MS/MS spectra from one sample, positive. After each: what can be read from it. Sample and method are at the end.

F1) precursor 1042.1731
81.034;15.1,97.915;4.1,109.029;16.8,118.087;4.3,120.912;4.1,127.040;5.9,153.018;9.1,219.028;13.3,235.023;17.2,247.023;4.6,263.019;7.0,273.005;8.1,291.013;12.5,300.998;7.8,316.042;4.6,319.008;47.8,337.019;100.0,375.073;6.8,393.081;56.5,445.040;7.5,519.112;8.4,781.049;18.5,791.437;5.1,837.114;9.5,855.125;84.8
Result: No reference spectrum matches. Formula: undetermined. Low-mass fragments fit 109.029 C6H5O2+, 81.034 C5H5O+. Elutes at 5.6 min.

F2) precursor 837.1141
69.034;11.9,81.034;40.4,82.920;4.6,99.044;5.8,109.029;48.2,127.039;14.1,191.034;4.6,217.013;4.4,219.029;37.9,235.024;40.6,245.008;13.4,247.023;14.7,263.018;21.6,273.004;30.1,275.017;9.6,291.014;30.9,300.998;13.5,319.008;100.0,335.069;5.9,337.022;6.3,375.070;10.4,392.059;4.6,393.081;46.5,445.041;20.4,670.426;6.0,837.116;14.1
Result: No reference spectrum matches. Formula: undetermined. Low-mass fragments fit 109.029 C6H5O2+, 99.044 C5H7O2+, 81.034 C5H5O+, 69.034 C4H5O+. Elutes at 5.6 min.

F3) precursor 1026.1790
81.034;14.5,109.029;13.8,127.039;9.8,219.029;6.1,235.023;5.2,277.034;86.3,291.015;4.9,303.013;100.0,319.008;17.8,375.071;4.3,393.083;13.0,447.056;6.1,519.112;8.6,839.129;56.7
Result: Tentative composition C45H40NO27+. Estimated probability 0.81. Elutes at 5.6 min.
Peak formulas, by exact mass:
- 81.034 C5H5O+
- 109.029 C6H5O2+
- 219.029 C11H7O5+
- 235.023 C11H7O6+
- 277.034 C13H9O7+
- 291.015 C13H7O8+
- 375.071 C18H15O9+
- 393.083 C18H17O10+
- 447.056 C20H15O12+
- 519.112 C24H23O13+
- 839.129 C38H31O22+

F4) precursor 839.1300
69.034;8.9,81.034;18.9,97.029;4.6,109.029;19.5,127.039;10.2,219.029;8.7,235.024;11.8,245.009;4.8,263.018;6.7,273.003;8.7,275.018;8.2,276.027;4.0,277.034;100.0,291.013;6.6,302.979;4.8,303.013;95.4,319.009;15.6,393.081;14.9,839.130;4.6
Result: Likely formula C38H30O22 ([M+H]+, ion C38H31O22+). Estimated probability 0.76. Elutes at 5.6 min.
Peak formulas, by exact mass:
- 69.034 C4H5O+
- 81.034 C5H5O+
- 97.029 C5H5O2+
- 109.029 C6H5O2+
- 219.029 C11H7O5+
- 235.024 C11H7O6+
- 263.018 C12H7O7+
- 275.018 C13H7O7+
- 277.034 C13H9O7+
- 291.013 C13H7O8+
- 393.081 C18H17O10+
- 839.130 C38H31O22+ precursor

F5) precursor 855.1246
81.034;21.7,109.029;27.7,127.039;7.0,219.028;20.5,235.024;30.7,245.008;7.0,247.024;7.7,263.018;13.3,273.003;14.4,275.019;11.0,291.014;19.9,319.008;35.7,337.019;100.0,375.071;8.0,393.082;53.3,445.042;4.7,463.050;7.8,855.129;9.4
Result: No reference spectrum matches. Formula: undetermined. Low-mass fragments fit 109.029 C6H5O2+, 81.034 C5H5O+. Elutes at 5.6 min.

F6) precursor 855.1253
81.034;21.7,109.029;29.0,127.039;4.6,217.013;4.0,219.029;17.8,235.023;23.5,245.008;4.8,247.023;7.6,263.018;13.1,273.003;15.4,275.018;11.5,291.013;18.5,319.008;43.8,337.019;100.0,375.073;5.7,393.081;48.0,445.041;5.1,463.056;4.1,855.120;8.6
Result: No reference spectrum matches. Formula: undetermined. Low-mass fragments fit 109.029 C6H5O2+, 81.034 C5H5O+. Elutes at 5.6 min.

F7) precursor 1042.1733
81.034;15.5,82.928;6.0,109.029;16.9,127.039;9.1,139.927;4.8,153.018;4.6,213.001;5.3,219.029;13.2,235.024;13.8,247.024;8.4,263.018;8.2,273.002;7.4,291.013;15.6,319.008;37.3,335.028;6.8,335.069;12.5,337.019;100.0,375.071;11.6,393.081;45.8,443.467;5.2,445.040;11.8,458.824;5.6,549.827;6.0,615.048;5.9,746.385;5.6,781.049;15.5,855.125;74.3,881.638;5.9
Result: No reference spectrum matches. Formula: undetermined. Low-mass fragments fit 109.029 C6H5O2+, 81.034 C5H5O+. Elutes at 5.6 min.

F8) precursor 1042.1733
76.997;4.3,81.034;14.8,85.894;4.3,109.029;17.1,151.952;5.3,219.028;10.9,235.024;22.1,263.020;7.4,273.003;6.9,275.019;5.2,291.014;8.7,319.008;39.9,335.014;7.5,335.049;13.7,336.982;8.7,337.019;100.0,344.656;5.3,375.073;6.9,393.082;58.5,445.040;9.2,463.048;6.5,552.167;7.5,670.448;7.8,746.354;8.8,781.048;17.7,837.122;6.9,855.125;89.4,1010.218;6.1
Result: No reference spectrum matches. Formula: undetermined. Low-mass fragments fit 109.029 C6H5O2+, 81.034 C5H5O+. Elutes at 5.6 min.

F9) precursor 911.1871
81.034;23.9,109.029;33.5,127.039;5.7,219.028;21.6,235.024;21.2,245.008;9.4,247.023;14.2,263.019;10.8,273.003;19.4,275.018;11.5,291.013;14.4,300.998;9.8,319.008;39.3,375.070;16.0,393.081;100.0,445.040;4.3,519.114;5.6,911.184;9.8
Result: Tentative composition C40H40NaO23+. This ion alone may not settle the call. Estimated probability 0.50. Elutes at 5.6 min.
Peak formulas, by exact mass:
- 81.034 C5H5O+
- 109.029 C6H5O2+
- 219.028 C11H7O5+
- 235.024 C11H7O6+
- 247.023 C10H8NaO6+
- 263.019 C12H7O7+
- 275.018 C13H7O7+
- 291.013 C13H7O8+
- 911.184 C40H40NaO23+ precursor

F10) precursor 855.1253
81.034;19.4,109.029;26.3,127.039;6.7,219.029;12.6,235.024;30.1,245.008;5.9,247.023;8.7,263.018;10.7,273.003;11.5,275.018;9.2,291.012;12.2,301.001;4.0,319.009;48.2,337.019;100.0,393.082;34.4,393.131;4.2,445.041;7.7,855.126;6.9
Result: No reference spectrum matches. Formula: undetermined. Low-mass fragments fit 109.029 C6H5O2+, 81.034 C5H5O+. Elutes at 5.6 min.

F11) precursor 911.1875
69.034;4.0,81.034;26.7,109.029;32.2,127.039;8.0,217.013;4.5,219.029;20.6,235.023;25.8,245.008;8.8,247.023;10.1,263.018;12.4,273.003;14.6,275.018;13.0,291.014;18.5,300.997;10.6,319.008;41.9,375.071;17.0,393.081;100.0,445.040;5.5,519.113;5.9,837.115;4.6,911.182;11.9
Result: Tentative composition C40H40NaO23+. This ion alone may not settle the call. Estimated probability 0.63. Elutes at 5.6 min.
Peak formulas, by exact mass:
- 69.034 C4H5O+
- 81.034 C5H5O+
- 109.029 C6H5O2+
- 219.029 C11H7O5+
- 235.023 C11H7O6+
- 247.023 C12H7O6+
- 263.018 C12H7O7+
- 275.018 C13H7O7+
- 291.014 C13H7O8+
- 837.115 C36H30NaO22+
- 911.182 C40H40NaO23+ precursor

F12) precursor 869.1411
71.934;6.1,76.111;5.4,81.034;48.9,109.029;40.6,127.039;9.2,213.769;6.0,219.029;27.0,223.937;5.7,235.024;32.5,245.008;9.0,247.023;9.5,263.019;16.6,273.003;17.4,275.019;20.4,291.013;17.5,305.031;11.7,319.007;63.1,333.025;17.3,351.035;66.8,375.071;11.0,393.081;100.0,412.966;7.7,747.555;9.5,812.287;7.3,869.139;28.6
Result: Tentative composition C39H33O23+. Estimated probability 0.89. Elutes at 5.6 min.
Peak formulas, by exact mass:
- 81.034 C5H5O+
- 109.029 C6H5O2+
- 219.029 C11H7O5+
- 235.024 C11H7O6+
- 263.019 C12H7O7+
- 275.019 C13H7O7+
- 291.013 C13H7O8+
- 305.031 C14H9O8+
- 333.025 C15H9O9+
- 351.035 C15H11O10+
- 375.071 C18H15O9+
- 393.081 C18H17O10+
- 869.139 C39H33O23+ precursor

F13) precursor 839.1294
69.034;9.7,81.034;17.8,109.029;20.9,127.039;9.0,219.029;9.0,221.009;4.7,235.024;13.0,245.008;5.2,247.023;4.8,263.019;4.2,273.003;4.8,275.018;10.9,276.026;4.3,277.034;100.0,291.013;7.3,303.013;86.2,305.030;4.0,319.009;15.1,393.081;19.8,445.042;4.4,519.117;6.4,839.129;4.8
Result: Likely formula C38H30O22 ([M+H]+, ion C38H31O22+). Estimated probability 0.76. Elutes at 5.6 min.
Peak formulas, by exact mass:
- 69.034 C4H5O+
- 81.034 C5H5O+
- 109.029 C6H5O2+
- 219.029 C11H7O5+
- 235.024 C11H7O6+
- 247.023 C12H7O6+
- 263.019 C12H7O7+
- 275.018 C13H7O7+
- 277.034 C13H9O7+
- 291.013 C13H7O8+
- 305.030 C14H9O8+
- 393.081 C18H17O10+
- 445.042 C20H13O12+
- 839.129 C38H31O22+ precursor

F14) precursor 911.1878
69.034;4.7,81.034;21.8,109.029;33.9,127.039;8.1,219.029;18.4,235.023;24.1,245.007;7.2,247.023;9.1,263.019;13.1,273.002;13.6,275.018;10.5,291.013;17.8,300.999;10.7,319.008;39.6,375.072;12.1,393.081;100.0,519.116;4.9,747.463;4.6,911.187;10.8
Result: Tentative composition C40H40NaO23+. This ion alone may not settle the call. Estimated probability 0.64. Elutes at 5.5 min.
Peak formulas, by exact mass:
- 69.034 C4H5O+
- 81.034 C5H5O+
- 109.029 C6H5O2+
- 219.029 C11H7O5+
- 235.023 C11H7O6+
- 247.023 C12H7O6+
- 263.019 C12H7O7+
- 275.018 C13H7O7+
- 375.072 C18H15O9+
- 911.187 C40H40NaO23+ precursor

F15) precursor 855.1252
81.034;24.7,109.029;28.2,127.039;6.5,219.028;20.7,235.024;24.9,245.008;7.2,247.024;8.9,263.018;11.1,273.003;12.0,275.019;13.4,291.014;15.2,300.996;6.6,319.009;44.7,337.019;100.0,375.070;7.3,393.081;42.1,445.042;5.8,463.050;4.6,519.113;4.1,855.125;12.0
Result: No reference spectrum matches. Formula: undetermined. Low-mass fragments fit 109.029 C6H5O2+, 81.034 C5H5O+. Elutes at 5.6 min.

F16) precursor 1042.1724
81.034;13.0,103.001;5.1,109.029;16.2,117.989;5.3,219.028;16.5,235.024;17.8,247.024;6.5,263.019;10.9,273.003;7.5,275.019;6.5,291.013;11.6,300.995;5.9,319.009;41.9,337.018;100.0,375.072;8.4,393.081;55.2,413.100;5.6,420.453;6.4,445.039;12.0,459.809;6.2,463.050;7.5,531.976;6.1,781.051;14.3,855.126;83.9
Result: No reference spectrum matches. Formula: undetermined. Low-mass fragments fit 109.029 C6H5O2+, 81.034 C5H5O+. Elutes at 5.5 min.

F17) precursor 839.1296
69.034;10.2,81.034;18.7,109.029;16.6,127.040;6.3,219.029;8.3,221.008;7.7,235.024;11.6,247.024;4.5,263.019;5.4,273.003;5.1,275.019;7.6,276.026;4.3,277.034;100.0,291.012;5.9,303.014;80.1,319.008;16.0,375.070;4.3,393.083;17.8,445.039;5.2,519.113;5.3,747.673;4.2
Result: Likely formula C38H30O22 ([M+H]+, ion C38H31O22+). Estimated probability 0.76. Elutes at 5.6 min.
Peak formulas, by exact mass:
- 69.034 C4H5O+
- 81.034 C5H5O+
- 109.029 C6H5O2+
- 219.029 C11H7O5+
- 235.024 C11H7O6+
- 247.024 C12H7O6+
- 263.019 C12H7O7+
- 275.019 C13H7O7+
- 277.034 C13H9O7+
- 291.012 C13H7O8+
- 375.070 C18H15O9+
- 393.083 C18H17O10+
- 445.039 C20H13O12+
- 519.113 C24H23O13+

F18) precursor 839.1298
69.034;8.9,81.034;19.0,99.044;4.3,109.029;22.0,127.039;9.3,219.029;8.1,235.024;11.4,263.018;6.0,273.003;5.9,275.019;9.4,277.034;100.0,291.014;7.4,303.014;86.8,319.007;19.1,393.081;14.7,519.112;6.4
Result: Likely formula C38H30O22 ([M+H]+, ion C38H31O22+). Estimated probability 0.76. Elutes at 5.6 min.
Peak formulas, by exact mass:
- 69.034 C4H5O+
- 81.034 C5H5O+
- 99.044 C5H7O2+
- 109.029 C6H5O2+
- 219.029 C11H7O5+
- 235.024 C11H7O6+
- 263.018 C12H7O7+
- 275.019 C13H7O7+
- 277.034 C13H9O7+
- 291.014 C13H7O8+
- 393.081 C18H17O10+
- 519.112 C24H23O13+

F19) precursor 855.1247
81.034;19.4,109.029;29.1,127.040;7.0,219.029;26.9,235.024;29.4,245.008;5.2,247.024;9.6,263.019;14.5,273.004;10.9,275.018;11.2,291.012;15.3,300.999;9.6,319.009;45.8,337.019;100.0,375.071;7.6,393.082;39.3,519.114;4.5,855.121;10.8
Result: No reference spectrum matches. Formula: undetermined. Low-mass fragments fit 109.029 C6H5O2+, 81.034 C5H5O+. Elutes at 5.6 min.

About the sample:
Species: Arctostaphylos uva-ursi
Acquired on: Orbitrap Fusion
Study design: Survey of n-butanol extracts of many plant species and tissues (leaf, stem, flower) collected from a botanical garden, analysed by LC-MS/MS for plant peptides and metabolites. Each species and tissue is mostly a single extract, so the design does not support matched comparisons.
Setting: botanical garden, adult live plants
Material: leaf
Data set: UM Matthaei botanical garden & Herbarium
Keywords: Plant peptides
